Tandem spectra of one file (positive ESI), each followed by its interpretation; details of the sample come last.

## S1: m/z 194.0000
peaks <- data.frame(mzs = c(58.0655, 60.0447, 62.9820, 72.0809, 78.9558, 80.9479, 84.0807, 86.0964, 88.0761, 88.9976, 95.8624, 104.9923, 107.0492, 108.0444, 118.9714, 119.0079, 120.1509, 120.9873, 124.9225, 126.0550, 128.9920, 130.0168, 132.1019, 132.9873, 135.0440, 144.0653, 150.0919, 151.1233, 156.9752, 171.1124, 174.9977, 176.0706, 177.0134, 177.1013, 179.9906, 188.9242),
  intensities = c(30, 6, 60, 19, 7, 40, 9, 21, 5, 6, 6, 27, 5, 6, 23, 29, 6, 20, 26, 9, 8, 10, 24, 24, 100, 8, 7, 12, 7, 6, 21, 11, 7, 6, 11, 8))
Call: No confident formula. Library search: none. Elutes at 0.3 min.

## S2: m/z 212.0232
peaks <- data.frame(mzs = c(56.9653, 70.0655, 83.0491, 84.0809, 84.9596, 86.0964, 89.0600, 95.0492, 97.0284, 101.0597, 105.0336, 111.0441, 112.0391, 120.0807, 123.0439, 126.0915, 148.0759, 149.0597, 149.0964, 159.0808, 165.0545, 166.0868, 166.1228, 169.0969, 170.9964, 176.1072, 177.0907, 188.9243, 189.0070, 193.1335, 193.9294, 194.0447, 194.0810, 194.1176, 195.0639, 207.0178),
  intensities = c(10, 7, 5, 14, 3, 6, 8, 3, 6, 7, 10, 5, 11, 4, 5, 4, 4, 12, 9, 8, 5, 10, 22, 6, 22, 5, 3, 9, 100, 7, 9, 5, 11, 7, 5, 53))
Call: Small ions: 97.0284 C5H5O2+, 89.0600 C4H9O2+, 83.0491 C5H7O+, 70.0655 C4H8N+. No confident formula. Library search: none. Elutes at 0.4 min.

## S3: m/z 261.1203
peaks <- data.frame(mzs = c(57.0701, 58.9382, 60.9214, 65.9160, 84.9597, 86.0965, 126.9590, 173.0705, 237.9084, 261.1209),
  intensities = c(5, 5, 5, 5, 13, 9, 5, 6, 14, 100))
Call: Composition C12H18N2NaO3+; not identified further. Another ion of the same compound would help confirm this. Elutes at 2.0 min.

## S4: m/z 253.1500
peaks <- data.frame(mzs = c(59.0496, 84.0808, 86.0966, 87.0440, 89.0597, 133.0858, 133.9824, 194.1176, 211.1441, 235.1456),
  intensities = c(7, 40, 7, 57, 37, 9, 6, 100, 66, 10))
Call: Small ions: 86.0966 C5H12N+, 84.0808 C5H10N+. Commonly read as 84.0808 (lysine or pipecolate immonium), though other structures fit. No confident formula. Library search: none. Elutes at 1.9 min.

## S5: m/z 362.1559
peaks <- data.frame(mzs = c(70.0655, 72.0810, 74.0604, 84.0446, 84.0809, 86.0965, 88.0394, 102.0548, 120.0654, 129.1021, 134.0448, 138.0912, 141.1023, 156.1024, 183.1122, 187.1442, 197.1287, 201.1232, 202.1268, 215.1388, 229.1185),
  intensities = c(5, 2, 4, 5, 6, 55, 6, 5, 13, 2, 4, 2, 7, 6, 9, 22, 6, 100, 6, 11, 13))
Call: [M+H]+ of C14H23N3O8; a weak lead is Leu-Asp-Asp, CC(C)CC(N)C(=O)NC(CC(=O)O)C(=O)NC(CC(=O)O)C(=O)O or something close to it. Likely class: Polypeptides. Confidence 0.50. Elutes at 0.5 min.
Assigned peaks: 70.0655: C4H8N+ | 74.0604: C3H8NO+ | 84.0446: C4H6NO+ | 84.0809: C5H10N+ | 86.0965: C5H12N+ | 88.0394: C3H6NO2+ | 102.0548: C4H8NO2+ | 120.0654: C4H10NO3+ | 134.0448: C4H8NO4+ | 141.1023: C7H13N2O+ | 156.1024: C8H14NO2+ | 183.1122: C9H15N2O2+ | 187.1442: C9H19N2O2+ | 197.1287: C10H17N2O2+ | 201.1232: C9H17N2O3+ | 215.1388: C10H19N2O3+ | 229.1185: C10H17N2O4+

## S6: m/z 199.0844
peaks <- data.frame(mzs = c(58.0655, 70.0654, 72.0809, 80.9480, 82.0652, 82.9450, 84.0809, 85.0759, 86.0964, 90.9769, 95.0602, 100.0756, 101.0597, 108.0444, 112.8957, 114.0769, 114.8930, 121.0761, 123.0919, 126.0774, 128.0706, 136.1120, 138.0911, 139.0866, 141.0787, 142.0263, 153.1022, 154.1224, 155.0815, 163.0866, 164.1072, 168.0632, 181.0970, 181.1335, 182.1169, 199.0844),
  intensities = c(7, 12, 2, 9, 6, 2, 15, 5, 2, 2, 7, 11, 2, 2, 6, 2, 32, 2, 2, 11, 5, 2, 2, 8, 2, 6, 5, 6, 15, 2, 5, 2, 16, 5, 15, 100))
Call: Ion formula probably C7H16KN2O2+. Another ion of the same compound would help confirm this. Elutes at 0.3 min.

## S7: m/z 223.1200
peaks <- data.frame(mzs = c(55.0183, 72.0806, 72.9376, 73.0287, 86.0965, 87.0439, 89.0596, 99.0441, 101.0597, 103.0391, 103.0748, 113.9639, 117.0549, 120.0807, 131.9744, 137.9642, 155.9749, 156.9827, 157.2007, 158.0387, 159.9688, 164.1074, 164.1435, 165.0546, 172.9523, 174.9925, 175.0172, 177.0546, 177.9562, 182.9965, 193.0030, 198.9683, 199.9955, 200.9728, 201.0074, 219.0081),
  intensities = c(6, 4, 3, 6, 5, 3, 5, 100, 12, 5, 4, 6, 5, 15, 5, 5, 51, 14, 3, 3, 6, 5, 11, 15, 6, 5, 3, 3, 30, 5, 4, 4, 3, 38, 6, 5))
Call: Small ions: 164.1074 C10H14NO+, 120.0807 C8H10N+, 101.0597 C5H9O2+, 89.0596 C4H9O2+, 73.0287 C3H5O2+. Commonly read as 120.0807 (phenylalanine immonium), though other structures fit. No confident formula. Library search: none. Elutes at 0.7 min.

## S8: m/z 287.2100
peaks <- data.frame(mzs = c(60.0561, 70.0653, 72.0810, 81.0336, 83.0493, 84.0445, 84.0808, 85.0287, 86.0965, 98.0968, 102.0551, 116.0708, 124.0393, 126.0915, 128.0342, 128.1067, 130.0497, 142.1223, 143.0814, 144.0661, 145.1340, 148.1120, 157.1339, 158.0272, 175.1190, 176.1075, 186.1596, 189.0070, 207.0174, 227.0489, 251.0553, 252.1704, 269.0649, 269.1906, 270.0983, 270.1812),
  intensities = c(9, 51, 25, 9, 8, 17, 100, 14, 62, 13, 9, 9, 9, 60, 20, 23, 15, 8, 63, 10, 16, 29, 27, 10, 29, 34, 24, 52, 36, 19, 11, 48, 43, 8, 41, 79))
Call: Small ions: 157.1339 C8H17N2O+, 148.1120 C10H14N+, 145.1340 C7H17N2O+, 144.0661 C6H10NO3+, 126.0915 C7H12NO+, 98.0968 C6H12N+, 86.0965 C5H12N+, 85.0287 C4H5O2+, 84.0808 C5H10N+, 84.0445 C4H6NO+, 83.0493 C5H7O+, 81.0336 C5H5O+, 72.0810 C4H10N+, 70.0653 C4H8N+. Commonly read as 86.0965 (leucine or isoleucine immonium), 84.0808 (lysine or pipecolate immonium), 84.0445 (glutamate or glutamine fragment), though other structures fit. No confident formula. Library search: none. Elutes at 0.4 min.

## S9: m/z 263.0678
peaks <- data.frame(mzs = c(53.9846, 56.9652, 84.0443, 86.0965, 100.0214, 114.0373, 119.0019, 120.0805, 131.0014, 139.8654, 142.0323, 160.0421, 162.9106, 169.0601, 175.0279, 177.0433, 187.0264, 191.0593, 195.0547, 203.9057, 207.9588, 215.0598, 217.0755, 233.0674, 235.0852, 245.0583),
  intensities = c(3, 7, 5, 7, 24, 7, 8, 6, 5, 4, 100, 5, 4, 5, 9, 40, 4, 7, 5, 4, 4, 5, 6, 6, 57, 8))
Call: Small ions: 120.0805 C8H10N+, 86.0965 C5H12N+. No confident formula. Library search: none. Elutes at 0.9 min.

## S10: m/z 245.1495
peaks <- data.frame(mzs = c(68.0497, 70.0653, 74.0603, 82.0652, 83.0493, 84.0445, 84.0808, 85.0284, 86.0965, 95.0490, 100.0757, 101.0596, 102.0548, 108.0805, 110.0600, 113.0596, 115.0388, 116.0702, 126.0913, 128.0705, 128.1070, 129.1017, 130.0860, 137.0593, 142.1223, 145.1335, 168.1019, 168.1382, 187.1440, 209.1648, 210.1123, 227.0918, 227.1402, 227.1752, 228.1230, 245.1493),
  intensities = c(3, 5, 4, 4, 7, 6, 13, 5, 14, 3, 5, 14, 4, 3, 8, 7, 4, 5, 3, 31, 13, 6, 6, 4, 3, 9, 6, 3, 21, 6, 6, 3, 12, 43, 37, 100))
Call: Composition C11H21N2O4+; not identified further. Confidence 0.99. Elutes at 0.4 min.
Assigned peaks: 68.0497: C4H6N+ | 70.0653: C4H8N+ | 74.0603: C3H8NO+ | 82.0652: C5H8N+ | 83.0493: C5H7O+ | 84.0445: C4H6NO+ | 84.0808: C5H10N+ | 85.0284: C4H5O2+ | 86.0965: C5H12N+ | 95.0490: C6H7O+ | 100.0757: C5H10NO+ | 101.0596: C5H9O2+ | 102.0548: C4H8NO2+ | 108.0805: C7H10N+ | 110.0600: C6H8NO+ | 113.0596: C6H9O2+ | 115.0388: C5H7O3+ | 116.0702: C5H10NO2+ | 126.0913: C7H12NO+ | 128.0705: C6H10NO2+ | 128.1070: C7H14NO+ | 129.1017: C6H13N2O+ | 130.0860: C6H12NO2+ | 137.0593: C8H9O2+ | 142.1223: C8H16NO+ | 145.1335: C7H17N2O+ | 168.1019: C9H14NO2+ | 168.1382: C10H18NO+ | 187.1440: C9H19N2O2+ | 210.1123: C11H16NO3+ | 228.1230: C11H18NO4+ | 245.1493: C11H21N2O4+ (precursor)

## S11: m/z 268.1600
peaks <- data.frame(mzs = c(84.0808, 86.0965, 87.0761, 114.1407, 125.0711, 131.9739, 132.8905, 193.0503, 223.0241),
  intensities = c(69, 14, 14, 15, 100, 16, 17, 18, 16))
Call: No confident formula. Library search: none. Elutes at 1.0 min.

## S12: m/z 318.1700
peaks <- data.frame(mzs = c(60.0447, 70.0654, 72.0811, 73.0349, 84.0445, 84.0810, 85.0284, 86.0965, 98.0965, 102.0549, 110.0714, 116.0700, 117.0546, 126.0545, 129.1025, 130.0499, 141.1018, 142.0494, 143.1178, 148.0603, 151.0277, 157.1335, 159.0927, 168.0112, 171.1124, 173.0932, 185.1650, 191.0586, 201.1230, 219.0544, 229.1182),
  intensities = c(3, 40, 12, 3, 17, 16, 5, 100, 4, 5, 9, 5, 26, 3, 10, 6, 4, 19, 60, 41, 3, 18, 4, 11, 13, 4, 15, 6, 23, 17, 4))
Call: Small ions: 157.1335 C8H17N2O+, 143.1178 C7H15N2O+, 142.0494 C6H8NO3+, 130.0499 C5H8NO3+, 129.1025 C6H13N2O+, 117.0546 C5H9O3+, 102.0549 C4H8NO2+, 86.0965 C5H12N+, 84.0810 C5H10N+, 84.0445 C4H6NO+, 72.0811 C4H10N+, 70.0654 C4H8N+. Commonly read as 86.0965 (leucine or isoleucine immonium), 84.0810 (lysine or pipecolate immonium), 84.0445 (glutamate or glutamine fragment), though other structures fit. No confident formula. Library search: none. Elutes at 0.5 min.

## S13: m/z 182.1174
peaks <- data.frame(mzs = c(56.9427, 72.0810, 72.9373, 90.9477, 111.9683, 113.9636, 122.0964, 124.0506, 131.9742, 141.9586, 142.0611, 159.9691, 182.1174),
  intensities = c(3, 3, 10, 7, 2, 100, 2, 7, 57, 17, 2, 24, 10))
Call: Ion formula probably C10H16NO2+. Another ion of the same compound would help confirm this. Much of the strong signal is not assigned to this ion. Elutes at 1.0 min.

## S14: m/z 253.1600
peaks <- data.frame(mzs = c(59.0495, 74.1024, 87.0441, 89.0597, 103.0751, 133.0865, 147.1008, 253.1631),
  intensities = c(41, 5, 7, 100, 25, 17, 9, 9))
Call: Small ions: 133.0865 C6H13O3+, 89.0597 C4H9O2+, 59.0495 C3H7O+. Commonly read as 133.0865 (polyethylene glycol unit), 89.0597 (polyethylene glycol unit), though other structures fit. No confident formula. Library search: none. Elutes at 1.2 min.

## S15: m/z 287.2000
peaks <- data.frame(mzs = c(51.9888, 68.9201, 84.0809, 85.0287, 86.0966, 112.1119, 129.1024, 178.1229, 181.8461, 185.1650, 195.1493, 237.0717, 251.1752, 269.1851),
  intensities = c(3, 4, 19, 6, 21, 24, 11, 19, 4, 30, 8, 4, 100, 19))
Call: Small ions: 112.1119 C7H14N+, 86.0966 C5H12N+, 85.0287 C4H5O2+, 84.0809 C5H10N+. Commonly read as 86.0966 (leucine or isoleucine immonium), 84.0809 (lysine or pipecolate immonium), though other structures fit. No confident formula. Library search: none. Elutes at 2.0 min.

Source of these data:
Sample origin: Homo sapiens
MS platform: Q Exactive
Sample metadata: material: saliva; extract: 80% methanol; time: 12:00 h
Title: SEED - Saliva Dataset
Keywords: saliva, human, SEED
